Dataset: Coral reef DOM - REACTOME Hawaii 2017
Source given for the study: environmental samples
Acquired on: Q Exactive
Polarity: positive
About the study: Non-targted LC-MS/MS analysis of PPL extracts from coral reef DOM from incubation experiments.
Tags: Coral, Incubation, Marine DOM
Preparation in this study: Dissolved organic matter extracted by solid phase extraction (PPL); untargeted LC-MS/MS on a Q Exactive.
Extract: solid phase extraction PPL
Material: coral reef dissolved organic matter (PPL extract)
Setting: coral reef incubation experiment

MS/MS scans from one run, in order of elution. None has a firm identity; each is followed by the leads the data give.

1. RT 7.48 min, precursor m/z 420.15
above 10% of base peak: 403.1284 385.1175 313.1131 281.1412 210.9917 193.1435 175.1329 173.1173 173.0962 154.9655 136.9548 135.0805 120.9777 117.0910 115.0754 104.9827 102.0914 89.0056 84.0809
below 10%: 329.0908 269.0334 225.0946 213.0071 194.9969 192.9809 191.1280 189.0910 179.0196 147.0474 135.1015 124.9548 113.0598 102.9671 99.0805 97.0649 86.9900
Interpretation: Small ions: 135.1015 C6H15O3+, 135.0805 C9H11O+, 117.0910 C6H13O2+, 115.0754 C6H11O2+, 113.0598 C6H9O2+, 102.0914 C5H12NO+, 97.0649 C6H9O+, 84.0809 C5H10N+. Often a marker: 84.0809 (lysine or pipecolate immonium); isomers are possible.

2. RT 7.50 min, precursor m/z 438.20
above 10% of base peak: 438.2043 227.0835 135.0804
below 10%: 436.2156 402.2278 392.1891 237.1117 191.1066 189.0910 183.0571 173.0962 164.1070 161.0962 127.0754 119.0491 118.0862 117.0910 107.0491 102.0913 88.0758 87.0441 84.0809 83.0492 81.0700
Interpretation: Small ions: 135.0804 C9H11O+, 107.0491 C7H7O+, 102.0913 C5H12NO+, 88.0758 C4H10NO+, 84.0809 C5H10N+, 83.0492 C5H7O+.

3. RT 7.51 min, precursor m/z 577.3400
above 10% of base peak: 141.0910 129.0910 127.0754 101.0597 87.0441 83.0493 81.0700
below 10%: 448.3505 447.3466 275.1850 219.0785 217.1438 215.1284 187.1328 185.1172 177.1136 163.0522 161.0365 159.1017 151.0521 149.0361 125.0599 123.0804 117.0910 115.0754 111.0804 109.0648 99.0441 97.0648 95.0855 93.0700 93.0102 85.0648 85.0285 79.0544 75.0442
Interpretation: Small ions: 159.1017 C8H15O3+, 141.0910 C8H13O2+, 129.0910 C7H13O2+, 127.0754 C7H11O2+, 117.0910 C6H13O2+, 115.0754 C6H11O2+, 109.0648 C7H9O+, 101.0597 C5H9O2+, 99.0441 C5H7O2+, 87.0441 C4H7O2+, 85.0648 C5H9O+, 83.0493 C5H7O+, 81.0700 C6H9+.

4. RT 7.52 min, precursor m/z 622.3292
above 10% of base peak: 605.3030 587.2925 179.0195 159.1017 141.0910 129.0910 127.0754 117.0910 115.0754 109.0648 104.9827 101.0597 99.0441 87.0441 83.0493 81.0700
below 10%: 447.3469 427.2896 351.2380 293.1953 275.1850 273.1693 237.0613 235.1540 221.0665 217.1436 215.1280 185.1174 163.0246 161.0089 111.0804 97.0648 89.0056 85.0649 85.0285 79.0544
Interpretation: Small ions: 159.1017 C8H15O3+, 127.0754 C7H11O2+, 115.0754 C6H11O2+, 109.0648 C7H9O+, 101.0597 C5H9O2+, 99.0441 C5H7O2+, 87.0441 C4H7O2+, 85.0649 C5H9O+, 85.0285 C4H5O2+, 83.0493 C5H7O+, 81.0700 C6H9+.

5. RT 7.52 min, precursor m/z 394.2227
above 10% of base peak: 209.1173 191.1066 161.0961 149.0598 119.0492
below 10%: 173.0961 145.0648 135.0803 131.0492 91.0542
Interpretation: Unassigned.

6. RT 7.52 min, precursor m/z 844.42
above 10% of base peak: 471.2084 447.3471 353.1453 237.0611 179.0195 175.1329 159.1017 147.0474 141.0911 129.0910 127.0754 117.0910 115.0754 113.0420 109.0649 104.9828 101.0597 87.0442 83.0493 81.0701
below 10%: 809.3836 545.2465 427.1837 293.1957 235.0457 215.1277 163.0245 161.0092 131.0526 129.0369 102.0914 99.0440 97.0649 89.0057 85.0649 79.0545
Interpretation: Small ions: 159.1017 C8H15O3+, 141.0911 C8H13O2+, 129.0910 C7H13O2+, 127.0754 C7H11O2+, 117.0910 C6H13O2+, 115.0754 C6H11O2+, 109.0649 C7H9O+, 102.0914 C5H12NO+, 101.0597 C5H9O2+, 99.0440 C5H7O2+, 97.0649 C6H9O+, 87.0442 C4H7O2+, 85.0649 C5H9O+, 83.0493 C5H7O+, 81.0701 C6H9+, 79.0545 C6H7+.

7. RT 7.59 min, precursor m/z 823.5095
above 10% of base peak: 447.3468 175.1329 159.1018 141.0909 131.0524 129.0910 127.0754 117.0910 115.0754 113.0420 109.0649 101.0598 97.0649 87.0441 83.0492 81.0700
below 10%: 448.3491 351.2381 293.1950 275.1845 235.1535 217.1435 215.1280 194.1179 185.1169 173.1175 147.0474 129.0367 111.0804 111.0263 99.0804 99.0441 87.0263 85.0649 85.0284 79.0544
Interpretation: Small ions: 159.1018 C8H15O3+, 129.0910 C7H13O2+, 127.0754 C7H11O2+, 117.0910 C6H13O2+, 115.0754 C6H11O2+, 109.0649 C7H9O+, 101.0598 C5H9O2+, 99.0441 C5H7O2+, 97.0649 C6H9O+, 87.0441 C4H7O2+, 85.0649 C5H9O+, 85.0284 C4H5O2+, 83.0492 C5H7O+, 81.0700 C6H9+, 79.0544 C6H7+.

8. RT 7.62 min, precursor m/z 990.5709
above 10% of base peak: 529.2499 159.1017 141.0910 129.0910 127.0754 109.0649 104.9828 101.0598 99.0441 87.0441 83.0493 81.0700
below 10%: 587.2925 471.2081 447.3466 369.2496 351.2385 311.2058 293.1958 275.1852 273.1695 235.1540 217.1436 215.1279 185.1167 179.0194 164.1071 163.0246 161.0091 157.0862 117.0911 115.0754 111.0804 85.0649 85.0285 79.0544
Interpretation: Small ions: 164.1071 C10H14NO+, 159.1017 C8H15O3+, 141.0910 C8H13O2+, 129.0910 C7H13O2+, 127.0754 C7H11O2+, 115.0754 C6H11O2+, 109.0649 C7H9O+, 101.0598 C5H9O2+, 99.0441 C5H7O2+, 87.0441 C4H7O2+, 85.0649 C5H9O+, 85.0285 C4H5O2+, 83.0493 C5H7O+, 81.0700 C6H9+, 79.0544 C6H7+.

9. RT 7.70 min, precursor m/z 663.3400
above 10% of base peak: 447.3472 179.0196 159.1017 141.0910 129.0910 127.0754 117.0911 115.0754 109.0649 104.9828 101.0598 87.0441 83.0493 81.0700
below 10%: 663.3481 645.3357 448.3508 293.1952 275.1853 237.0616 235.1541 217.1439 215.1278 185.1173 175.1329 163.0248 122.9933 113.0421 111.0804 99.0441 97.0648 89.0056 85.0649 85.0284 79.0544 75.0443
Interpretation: Small ions: 159.1017 C8H15O3+, 141.0910 C8H13O2+, 129.0910 C7H13O2+, 127.0754 C7H11O2+, 117.0911 C6H13O2+, 115.0754 C6H11O2+, 111.0804 C7H11O+, 109.0649 C7H9O+, 101.0598 C5H9O2+, 99.0441 C5H7O2+, 97.0648 C6H9O+, 87.0441 C4H7O2+, 85.0649 C5H9O+, 83.0493 C5H7O+, 81.0700 C6H9+.

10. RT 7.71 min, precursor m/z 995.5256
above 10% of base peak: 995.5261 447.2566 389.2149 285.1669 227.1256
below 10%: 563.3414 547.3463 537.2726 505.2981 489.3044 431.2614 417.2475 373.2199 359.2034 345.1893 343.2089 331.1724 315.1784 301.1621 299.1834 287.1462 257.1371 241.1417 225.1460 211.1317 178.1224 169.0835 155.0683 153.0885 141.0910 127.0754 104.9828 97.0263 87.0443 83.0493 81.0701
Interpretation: Small ions: 127.0754 C7H11O2+, 83.0493 C5H7O+.

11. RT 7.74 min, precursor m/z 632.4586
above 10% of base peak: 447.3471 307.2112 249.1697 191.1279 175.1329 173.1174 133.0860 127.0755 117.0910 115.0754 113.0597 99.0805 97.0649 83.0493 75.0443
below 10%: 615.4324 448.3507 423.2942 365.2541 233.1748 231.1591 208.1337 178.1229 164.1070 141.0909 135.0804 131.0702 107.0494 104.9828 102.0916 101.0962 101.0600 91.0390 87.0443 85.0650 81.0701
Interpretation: Small ions: 173.1174 C9H17O3+, 133.0860 C6H13O3+, 127.0755 C7H11O2+, 117.0910 C6H13O2+, 115.0754 C6H11O2+, 113.0597 C6H9O2+, 102.0916 C5H12NO+, 101.0962 C6H13O+, 101.0600 C5H9O2+, 99.0805 C6H11O+, 97.0649 C6H9O+, 91.0390 C3H7O3+, 87.0443 C4H7O2+, 83.0493 C5H7O+, 81.0701 C6H9+, 75.0443 C3H7O2+. Often a marker: 133.0860 (polyethylene glycol unit); isomers are possible.

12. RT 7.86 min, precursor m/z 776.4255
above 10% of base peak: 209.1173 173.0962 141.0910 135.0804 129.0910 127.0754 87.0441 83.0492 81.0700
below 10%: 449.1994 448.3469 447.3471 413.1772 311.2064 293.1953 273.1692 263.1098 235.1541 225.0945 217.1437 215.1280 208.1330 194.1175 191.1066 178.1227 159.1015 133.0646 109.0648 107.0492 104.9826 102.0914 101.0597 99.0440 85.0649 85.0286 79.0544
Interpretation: Small ions: 141.0910 C8H13O2+, 135.0804 C9H11O+, 127.0754 C7H11O2+, 109.0648 C7H9O+, 87.0441 C4H7O2+, 83.0492 C5H7O+, 81.0700 C6H9+.

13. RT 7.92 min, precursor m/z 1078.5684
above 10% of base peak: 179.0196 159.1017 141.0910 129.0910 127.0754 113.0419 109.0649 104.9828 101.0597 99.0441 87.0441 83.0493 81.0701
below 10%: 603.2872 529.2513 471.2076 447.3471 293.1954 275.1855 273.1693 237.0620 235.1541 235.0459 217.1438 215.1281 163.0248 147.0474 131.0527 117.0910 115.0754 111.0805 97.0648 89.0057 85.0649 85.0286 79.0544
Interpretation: Small ions: 159.1017 C8H15O3+, 141.0910 C8H13O2+, 127.0754 C7H11O2+, 115.0754 C6H11O2+, 109.0649 C7H9O+, 101.0597 C5H9O2+, 99.0441 C5H7O2+, 87.0441 C4H7O2+, 85.0649 C5H9O+, 85.0286 C4H5O2+, 83.0493 C5H7O+, 81.0701 C6H9+, 79.0544 C6H7+.

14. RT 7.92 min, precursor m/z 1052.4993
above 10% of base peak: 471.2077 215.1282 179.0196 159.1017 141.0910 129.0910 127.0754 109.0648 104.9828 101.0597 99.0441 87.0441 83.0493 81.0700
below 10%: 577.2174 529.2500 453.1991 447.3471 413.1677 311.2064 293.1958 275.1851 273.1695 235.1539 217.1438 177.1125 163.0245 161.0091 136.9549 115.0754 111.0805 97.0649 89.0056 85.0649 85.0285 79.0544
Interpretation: Small ions: 159.1017 C8H15O3+, 141.0910 C8H13O2+, 129.0910 C7H13O2+, 127.0754 C7H11O2+, 115.0754 C6H11O2+, 109.0648 C7H9O+, 101.0597 C5H9O2+, 99.0441 C5H7O2+, 87.0441 C4H7O2+, 85.0649 C5H9O+, 85.0285 C4H5O2+, 83.0493 C5H7O+, 81.0700 C6H9+, 79.0544 C6H7+.

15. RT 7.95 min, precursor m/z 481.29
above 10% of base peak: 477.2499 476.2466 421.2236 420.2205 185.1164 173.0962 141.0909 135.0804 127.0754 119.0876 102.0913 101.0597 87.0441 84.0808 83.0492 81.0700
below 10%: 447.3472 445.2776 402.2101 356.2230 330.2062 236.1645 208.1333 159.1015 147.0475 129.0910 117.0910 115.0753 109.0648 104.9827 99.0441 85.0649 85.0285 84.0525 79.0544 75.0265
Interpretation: Small ions: 127.0754 C7H11O2+, 117.0910 C6H13O2+, 109.0648 C7H9O+, 102.0913 C5H12NO+, 101.0597 C5H9O2+, 99.0441 C5H7O2+, 87.0441 C4H7O2+, 85.0649 C5H9O+, 85.0285 C4H5O2+, 84.0808 C5H10N+, 83.0492 C5H7O+, 81.0700 C6H9+. Often a marker: 84.0808 (lysine or pipecolate immonium); isomers are possible.
